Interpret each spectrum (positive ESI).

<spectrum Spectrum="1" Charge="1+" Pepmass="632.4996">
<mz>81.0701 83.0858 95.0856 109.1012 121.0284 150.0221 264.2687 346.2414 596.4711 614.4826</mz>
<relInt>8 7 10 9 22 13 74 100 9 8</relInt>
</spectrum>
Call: Small ions: 109.1012 C8H13+, 95.0856 C7H11+, 81.0701 C6H9+. Observed at 545 s.

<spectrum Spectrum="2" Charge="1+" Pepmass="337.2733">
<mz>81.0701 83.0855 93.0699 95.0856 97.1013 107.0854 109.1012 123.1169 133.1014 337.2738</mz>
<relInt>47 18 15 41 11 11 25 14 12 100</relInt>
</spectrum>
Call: C21H37O3+; most likely C21H38O4 as [M+H-H2O]+. No structure assigned. Observed at 549 s.

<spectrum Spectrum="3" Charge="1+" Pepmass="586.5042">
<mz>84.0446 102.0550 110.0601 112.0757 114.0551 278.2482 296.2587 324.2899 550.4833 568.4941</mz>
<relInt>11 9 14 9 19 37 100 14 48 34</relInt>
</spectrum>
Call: Precursor loses H2O to 568.4941, 2 H2O to 550.4833. A weak lead: Cer 34:1;O5, C34H67NO6, [M+H]+. Observed at 550 s.

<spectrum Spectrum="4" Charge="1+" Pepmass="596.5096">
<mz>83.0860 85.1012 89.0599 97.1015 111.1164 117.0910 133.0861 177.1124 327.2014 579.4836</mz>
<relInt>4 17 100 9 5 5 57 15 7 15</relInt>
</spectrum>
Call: Precursor loses NH3 to 579.4836. [M+NH4]+ of C32H66O8; a weak lead is CCCCCCCCCCCCCCCCCCOCCOCCOCCOCCOCCOCCOCCO or something close to it. Likely class: Organooxygen compounds. Observed at 553 s.
Structure candidates for C32H66O8 [M+NH4]+, most likely first: CCCCCCCCCCCCCCCCCCOCCOCCOCCOCCOCCOCCOCCO (0.65) | none of these (0.35)

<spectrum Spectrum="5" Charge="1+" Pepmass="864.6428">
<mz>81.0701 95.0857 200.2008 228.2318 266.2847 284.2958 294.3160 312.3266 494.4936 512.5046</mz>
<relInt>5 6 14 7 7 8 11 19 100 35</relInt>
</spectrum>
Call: Ion formula probably C46H90NO13+. Observed at 553 s.

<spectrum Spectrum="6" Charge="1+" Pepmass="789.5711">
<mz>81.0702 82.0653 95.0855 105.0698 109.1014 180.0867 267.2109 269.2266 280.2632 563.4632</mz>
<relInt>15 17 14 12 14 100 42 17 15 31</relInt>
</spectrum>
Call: Small ions: 95.0855 C7H11+, 82.0653 C5H8N+, 81.0702 C6H9+. Observed at 555 s.

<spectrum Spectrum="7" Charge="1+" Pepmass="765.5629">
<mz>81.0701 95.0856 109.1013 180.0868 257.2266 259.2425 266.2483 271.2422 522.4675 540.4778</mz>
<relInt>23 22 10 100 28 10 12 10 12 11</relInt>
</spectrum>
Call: Small ions: 109.1013 C8H13+, 95.0856 C7H11+, 81.0701 C6H9+. Observed at 565 s.

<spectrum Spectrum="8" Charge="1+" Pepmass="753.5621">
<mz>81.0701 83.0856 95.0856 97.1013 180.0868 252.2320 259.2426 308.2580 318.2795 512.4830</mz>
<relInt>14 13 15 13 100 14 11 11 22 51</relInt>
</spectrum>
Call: Small ions: 95.0856 C7H11+, 83.0856 C6H11+, 81.0701 C6H9+. Candidate ion formulas, none certain: C42H77N2O9+ 0.82. If right, neutral C42H76N2O9, [M+H]+. Observed at 574 s.

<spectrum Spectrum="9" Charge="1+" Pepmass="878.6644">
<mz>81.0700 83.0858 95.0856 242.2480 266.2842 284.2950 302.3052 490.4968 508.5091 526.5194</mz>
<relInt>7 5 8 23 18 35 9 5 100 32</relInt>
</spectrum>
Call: Small ions: 95.0856 C7H11+, 81.0700 C6H9+. Observed at 574 s.

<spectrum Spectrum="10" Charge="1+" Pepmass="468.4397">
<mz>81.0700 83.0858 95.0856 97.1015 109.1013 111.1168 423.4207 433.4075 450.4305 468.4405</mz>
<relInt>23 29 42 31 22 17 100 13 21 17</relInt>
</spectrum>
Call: Precursor loses H2O to 450.4305. Ion formula probably C29H58NO3+. The call may need more than this one scan. Observed at 579 s.
Structure candidates for C29H57NO3 [M+H]+, most likely first: CCCCCCCCCCCCCCCCCC(=O)OCCN1C(C)(C)CC(O)CC1(C)C (0.26) | none of these (0.74)

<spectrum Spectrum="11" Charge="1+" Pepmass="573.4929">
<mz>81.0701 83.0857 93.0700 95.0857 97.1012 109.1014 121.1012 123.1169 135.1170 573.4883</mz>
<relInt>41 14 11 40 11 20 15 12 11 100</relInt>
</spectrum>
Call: Small ions: 109.1014 C8H13+, 95.0857 C7H11+, 81.0701 C6H9+. Observed at 582 s.

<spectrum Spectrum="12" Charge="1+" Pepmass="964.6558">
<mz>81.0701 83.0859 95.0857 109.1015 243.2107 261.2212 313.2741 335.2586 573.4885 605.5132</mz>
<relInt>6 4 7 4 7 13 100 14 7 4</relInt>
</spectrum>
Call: Small ions: 95.0857 C7H11+, 81.0701 C6H9+. Observed at 584 s.

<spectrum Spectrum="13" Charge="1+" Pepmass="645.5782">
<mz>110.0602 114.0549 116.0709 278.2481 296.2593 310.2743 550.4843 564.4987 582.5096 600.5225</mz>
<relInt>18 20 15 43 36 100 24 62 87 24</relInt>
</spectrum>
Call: Small ions: 116.0709 C5H10NO2+, 114.0549 C5H8NO2+, 110.0602 C6H8NO+. Candidate ion formulas, none certain: C37H77N2O6+ 0.44. Observed at 586 s.

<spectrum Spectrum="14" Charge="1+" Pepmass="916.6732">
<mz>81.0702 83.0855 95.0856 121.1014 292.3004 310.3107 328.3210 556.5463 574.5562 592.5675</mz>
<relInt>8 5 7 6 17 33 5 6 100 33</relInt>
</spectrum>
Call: Precursor loses C12H20O10 to 592.5675. Probably Hex2Cer 38:2;O2, C50H93NO13, as [M+H]+. Observed at 592 s.

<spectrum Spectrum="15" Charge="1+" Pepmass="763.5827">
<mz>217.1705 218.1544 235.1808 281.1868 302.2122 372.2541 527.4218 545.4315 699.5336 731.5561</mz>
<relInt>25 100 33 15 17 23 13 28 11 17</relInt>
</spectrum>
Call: Precursor loses CH4O to 731.5561. C44H79N2O8+; most likely C44H78N2O8 as [M+H]+. No structure assigned. Observed at 593 s.

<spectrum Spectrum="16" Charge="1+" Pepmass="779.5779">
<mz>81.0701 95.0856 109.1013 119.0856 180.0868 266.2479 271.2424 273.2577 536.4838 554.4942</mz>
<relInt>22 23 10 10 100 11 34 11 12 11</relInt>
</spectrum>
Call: Small ions: 119.0856 C9H11+, 95.0856 C7H11+, 81.0701 C6H9+. Observed at 595 s.

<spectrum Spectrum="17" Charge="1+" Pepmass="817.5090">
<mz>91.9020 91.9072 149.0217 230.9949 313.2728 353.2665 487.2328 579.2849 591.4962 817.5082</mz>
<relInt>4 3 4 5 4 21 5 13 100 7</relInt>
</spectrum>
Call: A weak lead: SQDG 32:0, C41H78O12S, [M+Na]+. Observed at 605 s.

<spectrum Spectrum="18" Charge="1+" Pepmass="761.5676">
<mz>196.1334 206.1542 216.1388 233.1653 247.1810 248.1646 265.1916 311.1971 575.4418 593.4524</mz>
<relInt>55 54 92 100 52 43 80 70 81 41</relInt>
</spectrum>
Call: No confident match or formula. Observed at 608 s.

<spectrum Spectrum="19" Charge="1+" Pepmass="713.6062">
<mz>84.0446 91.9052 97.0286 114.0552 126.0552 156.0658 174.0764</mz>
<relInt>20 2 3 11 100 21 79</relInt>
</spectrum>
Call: Small ions: 174.0764 C7H12NO4+, 156.0658 C7H10NO3+, 126.0552 C6H8NO2+. Candidate ion formulas, none certain: C41H81N2O7+ 0.24. Observed at 611 s.

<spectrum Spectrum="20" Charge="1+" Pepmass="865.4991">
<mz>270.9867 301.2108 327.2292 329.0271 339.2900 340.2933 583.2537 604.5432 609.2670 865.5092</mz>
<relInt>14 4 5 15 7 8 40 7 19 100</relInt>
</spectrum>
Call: Not annotated. Observed at 611 s.

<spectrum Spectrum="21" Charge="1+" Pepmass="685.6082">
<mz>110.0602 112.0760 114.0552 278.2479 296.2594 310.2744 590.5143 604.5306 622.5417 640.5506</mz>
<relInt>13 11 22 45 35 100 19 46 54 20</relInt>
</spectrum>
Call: Precursor loses C2H7N to 640.5506. Small ions: 114.0552 C5H8NO2+, 112.0760 C6H10NO+, 110.0602 C6H8NO+. Candidate ion formulas, none certain: C40H81N2O6+ 0.50. Observed at 622 s.

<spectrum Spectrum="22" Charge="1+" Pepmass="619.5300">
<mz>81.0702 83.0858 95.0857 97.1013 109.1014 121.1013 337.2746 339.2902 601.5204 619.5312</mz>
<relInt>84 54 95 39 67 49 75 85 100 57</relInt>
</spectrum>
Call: Precursor loses H2O to 601.5204. Ion formula probably C39H71O5+. Observed at 628 s.

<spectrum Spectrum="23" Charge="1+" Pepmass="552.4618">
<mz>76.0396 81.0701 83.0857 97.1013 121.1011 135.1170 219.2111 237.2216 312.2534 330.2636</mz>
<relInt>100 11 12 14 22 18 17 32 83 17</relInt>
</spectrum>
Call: C33H62NO5+; most likely C33H61NO5 as [M+H]+. No structure assigned. Observed at 638 s.
Structure candidates for C33H61NO5 [M+H]+, most likely first: CC(C)CCCCCCCC=CCCC(=O)OC(CCCCCCCCCCC(C)C)CC(=O)NCC(=O)O (0.18) | 2-[8-[(Z)-pentadec-9-enoyl]oxyhexadecanoylamino]acetic acid, CCCCCC=CCCCCCCCC(=O)OC(CCCCCCCC)CCCCCCC(=O)NCC(=O)O (0.06) | 2-[8-[(Z)-hexadec-9-enoyl]oxypentadecanoylamino]acetic acid, CCCCCCC=CCCCCCCCC(=O)OC(CCCCCCC)CCCCCCC(=O)NCC(=O)O (0.03) | none of these (0.73)

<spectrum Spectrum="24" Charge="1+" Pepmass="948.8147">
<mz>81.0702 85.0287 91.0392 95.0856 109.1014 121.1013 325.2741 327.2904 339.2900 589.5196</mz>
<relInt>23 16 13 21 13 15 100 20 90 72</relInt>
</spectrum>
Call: Small ions: 95.0856 C7H11+, 85.0287 C4H5O2+, 81.0702 C6H9+. Observed at 639 s.

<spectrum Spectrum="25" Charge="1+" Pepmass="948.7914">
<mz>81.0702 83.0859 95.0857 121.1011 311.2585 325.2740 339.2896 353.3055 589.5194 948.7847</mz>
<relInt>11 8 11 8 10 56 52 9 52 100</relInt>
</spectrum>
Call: Small ions: 95.0857 C7H11+, 83.0859 C6H11+, 81.0702 C6H9+. Observed at 642 s.

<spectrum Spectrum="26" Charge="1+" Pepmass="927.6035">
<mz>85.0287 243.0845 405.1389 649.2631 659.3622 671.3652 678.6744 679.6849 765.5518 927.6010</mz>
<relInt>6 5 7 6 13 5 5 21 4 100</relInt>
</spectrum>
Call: Precursor loses C6H10O5 to 765.5518. Small ions: 85.0287 C4H5O2+. Observed at 646 s.

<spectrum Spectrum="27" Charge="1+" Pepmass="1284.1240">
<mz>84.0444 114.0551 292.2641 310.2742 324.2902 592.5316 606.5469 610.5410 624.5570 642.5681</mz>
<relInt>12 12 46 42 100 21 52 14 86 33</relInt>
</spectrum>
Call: Small ions: 114.0551 C5H8NO2+, 84.0444 C4H6NO+. Observed at 649 s.

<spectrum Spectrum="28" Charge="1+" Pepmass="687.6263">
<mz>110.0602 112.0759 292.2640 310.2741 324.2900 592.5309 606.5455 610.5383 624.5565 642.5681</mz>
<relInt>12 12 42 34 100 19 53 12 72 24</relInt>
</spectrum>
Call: Precursor loses C2H7N to 642.5681. C40H83N2O6+; most likely C40H79NO6 as [M+NH4]+. No structure assigned. Observed at 650 s.

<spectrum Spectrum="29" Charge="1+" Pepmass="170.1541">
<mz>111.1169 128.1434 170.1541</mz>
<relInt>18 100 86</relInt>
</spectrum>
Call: Precursor loses C2H2O to 128.1434. C10H20NO+; most likely C10H19NO as [M+H]+. No structure assigned. Observed at 673 s.

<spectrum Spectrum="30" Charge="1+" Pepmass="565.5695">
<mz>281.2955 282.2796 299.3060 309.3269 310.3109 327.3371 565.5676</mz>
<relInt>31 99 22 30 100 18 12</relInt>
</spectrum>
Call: Likely N-[2-(hexadecanoylamino)ethyl]octadecanamide, CCCCCCCCCCCCCCCCCC(=O)NCCNC(=O)CCCCCCCCCCCCCCC or a close isomer (C36H72N2O2, [M+H]+). Likely class: Fatty Acyls. Observed at 675 s.
Structure candidates for C36H72N2O2 [M+H]+, most likely first: N-[2-(hexadecanoylamino)ethyl]octadecanamide, CCCCCCCCCCCCCCCCCC(=O)NCCNC(=O)CCCCCCCCCCCCCCC (0.73) | none of these (0.27)

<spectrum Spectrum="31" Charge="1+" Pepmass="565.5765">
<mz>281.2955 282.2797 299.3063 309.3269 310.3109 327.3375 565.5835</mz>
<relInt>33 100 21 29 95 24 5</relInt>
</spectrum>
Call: Candidate ion formulas, none certain: C35H73N4O+ 0.25. Observed at 677 s.

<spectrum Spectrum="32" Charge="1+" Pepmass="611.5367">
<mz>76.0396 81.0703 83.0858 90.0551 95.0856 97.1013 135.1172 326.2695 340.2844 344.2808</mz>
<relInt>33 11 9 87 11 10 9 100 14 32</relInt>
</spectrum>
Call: Ion formula probably C36H71N2O5+. Observed at 694 s.

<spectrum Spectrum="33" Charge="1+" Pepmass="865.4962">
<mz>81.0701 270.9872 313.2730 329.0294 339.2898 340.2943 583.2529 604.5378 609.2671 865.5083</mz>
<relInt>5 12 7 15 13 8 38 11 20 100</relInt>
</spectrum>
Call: Small ions: 81.0701 C6H9+. Observed at 696 s.

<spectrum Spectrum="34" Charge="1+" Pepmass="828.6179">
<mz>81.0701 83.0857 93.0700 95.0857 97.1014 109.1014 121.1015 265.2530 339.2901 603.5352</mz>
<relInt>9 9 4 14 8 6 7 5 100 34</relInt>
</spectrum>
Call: Small ions: 95.0857 C7H11+, 83.0857 C6H11+, 81.0701 C6H9+. Observed at 700 s.

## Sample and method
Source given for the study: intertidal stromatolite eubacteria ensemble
Instrument: Q Exactive
Preparation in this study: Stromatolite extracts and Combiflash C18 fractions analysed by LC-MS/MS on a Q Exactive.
Setting: intertidal pool
Study: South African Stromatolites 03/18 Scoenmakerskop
